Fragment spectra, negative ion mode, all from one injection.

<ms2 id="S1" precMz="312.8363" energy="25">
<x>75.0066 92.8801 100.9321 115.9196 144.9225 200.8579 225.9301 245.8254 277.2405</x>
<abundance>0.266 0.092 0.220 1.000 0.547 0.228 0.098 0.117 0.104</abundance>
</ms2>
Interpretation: Reads as inorganic or metal-containing ion. RT 42 s.

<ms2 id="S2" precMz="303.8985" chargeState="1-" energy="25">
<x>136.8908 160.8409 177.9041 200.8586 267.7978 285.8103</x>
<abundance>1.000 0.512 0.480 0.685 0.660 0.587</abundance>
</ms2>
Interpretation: Reads as inorganic or metal-containing ion. RT 42 s.

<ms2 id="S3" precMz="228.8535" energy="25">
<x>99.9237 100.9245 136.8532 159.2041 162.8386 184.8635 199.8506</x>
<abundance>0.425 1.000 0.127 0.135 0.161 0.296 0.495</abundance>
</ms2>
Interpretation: Reads as inorganic or metal-containing ion. RT 43 s.

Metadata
MS platform: Thermo Q Exactive Orbitrap
Method: negative ion mode
Run type: pooled QC
Sample metadata: material: Renal cancer cells (RCC4); sample source: Renal cancer cells (RCC4) Factor Value[Ion
Dataset: Targeted Lipidomic Profiling of STBD1 Knockdown in Clear Cell Renal Carcinoma Cells
